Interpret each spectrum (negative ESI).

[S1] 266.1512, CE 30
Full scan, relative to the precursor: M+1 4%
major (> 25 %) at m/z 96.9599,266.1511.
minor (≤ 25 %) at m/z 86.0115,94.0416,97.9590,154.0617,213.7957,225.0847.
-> C12H25O4S-; most likely C12H26O4S as [M-H]-. No structure assigned. Likely class: Organic sulfuric acids and derivatives. The selected precursor is its M+1 isotope peak. Confidence 0.73. tR 80 s.

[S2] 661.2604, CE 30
major (> 25 %) at m/z 152.9956,171.0061,593.2731.
minor (≤ 25 %) at m/z 78.9587 [O3P-],227.0326,241.0118,277.2170 [C18H29O2-],279.2327 [C18H31O2-],315.0486,433.2363.
-> Probably LPI 18:3, C27H47O12P, as [M-H+HCOONa]-. This ion alone may not settle the call. Confidence 0.71. The spectrum may be mixed. tR 80 s.

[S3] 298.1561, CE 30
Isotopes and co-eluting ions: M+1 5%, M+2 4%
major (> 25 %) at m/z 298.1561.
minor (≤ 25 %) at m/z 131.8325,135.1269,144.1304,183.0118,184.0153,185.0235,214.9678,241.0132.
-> The ion is C16H25O3S-. The selected precursor is its M+1 isotope peak. tR 80 s.

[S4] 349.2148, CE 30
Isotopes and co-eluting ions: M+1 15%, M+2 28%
major (> 25 %) at m/z 313.2382 [C18H33O4-].
minor (≤ 25 %) at m/z 112.9851,129.0916 [C7H13O2-],141.1746,183.1387 [C11H19O2-],195.1384,265.1479,277.2169 [C18H29O2-],295.2274 [C18H31O3-].
-> A weak lead: FA 18:1;O2, C18H34O4, [M+Cl]-. Confidence 0.65. tR 81 s.

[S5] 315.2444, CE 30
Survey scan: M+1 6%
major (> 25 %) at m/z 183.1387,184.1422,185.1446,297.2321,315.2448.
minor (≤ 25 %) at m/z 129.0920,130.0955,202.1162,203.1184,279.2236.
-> Neutral losses: 2 H2O to 279.2236. tR 81 s.

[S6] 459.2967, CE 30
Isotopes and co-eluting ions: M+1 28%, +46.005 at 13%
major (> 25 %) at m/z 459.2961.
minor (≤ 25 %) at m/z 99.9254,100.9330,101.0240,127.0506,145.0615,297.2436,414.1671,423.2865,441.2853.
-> C24H43O8-; most likely C24H44O8 as [M-H]-. No structure assigned. tR 82 s.

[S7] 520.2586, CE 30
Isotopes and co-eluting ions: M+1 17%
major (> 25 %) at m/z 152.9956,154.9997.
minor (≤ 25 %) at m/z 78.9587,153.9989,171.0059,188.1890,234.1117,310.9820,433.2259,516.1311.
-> A weak lead: LPS 18:3, C24H42NO9P, [M-H]-. The selected precursor is its M+2 isotope peak. Confidence 0.58. tR 82 s.

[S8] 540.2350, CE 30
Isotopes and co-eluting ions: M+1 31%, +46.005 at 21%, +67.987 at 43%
major (> 25 %) at m/z 152.9956.
minor (≤ 25 %) at m/z 116.1092,141.9804,154.0619,205.9820,262.0096 [C6H10NNaO7P-],280.0201 [C6H12NNaO8P-],303.2767,511.0714,540.2336 [precursor].
-> Best ion formula, uncertain: C24H40NNaO9P-. This ion alone may not settle the call. Confidence 0.58. tR 82 s.

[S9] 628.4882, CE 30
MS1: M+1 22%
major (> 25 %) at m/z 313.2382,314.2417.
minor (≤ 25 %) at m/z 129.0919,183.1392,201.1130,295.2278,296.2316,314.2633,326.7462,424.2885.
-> The ion is C36H67O8-. The selected precursor is its M+1 isotope peak. tR 82 s.

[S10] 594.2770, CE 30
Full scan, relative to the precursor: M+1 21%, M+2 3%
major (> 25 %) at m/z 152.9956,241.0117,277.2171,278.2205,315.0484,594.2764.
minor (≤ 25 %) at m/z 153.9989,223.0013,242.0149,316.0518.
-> The ion is C27H46O12P-. Likely class: Glycerophospholipids. The selected precursor is its M+1 isotope peak. Confidence 0.98. tR 83 s.

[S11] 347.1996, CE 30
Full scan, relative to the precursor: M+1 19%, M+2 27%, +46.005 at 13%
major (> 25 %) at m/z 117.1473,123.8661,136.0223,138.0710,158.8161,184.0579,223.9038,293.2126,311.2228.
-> Best ion formula, uncertain: C18H32ClO4-. Some main peaks are unassigned, so the spectrum may be mixed. tR 84 s.

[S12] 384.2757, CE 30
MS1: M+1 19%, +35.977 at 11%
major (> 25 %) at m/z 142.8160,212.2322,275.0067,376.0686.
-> Best ion formula, uncertain: C21H38NO5-. Some main peaks are unassigned, so the spectrum may be mixed. tR 84 s.

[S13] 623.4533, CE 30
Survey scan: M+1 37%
major (> 25 %) at m/z 148.8311,311.2224 [C18H31O4-],313.2386 [C18H33O4-].
minor (≤ 25 %) at m/z 100.9334,148.8191,148.8252,148.8381,148.8438,148.8499,293.2132 [C18H29O3-].
-> Best ion formula, uncertain: C36H63O8-. Confidence 0.79. tR 84 s.

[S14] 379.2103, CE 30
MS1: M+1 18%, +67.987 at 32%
major (> 25 %) at m/z 171.1025 [C9H15O3-],174.9560,211.1339 [C12H19O3-],293.2122 [C18H29O3-],311.2226 [C18H31O4-].
minor (≤ 25 %) at m/z 78.9585,139.1124 [C9H15O-],193.0840 [C9H14NaO3-],197.1182 [C11H17O3-],233.1157 [C12H18NaO3-].
-> A weak lead: FA 18:2;O2, C18H32O4, [M-H+HCOONa]-. This ion alone may not settle the call. Confidence 0.54. tR 85 s.

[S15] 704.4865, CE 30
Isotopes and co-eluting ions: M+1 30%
major (> 25 %) at m/z 390.2396 [C19H37NO5P-].
minor (≤ 25 %) at m/z 82.0555,214.9642,313.2384 [C18H33O4-],341.1996,391.2441,467.5679.
-> A weak lead: PE O-30:2, C35H68NO7P, [M+CH3COO]-. Confidence 0.57. tR 85 s.

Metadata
Source: Helicoverpa armigera
Acquired on: Thermo Fusion Tribrid Orbitrap
Material: whole larvae
Treatment: artificial diet (control)
Time: early response (0.5-6 h)
Method: negative mode
Medium: artificial diet
This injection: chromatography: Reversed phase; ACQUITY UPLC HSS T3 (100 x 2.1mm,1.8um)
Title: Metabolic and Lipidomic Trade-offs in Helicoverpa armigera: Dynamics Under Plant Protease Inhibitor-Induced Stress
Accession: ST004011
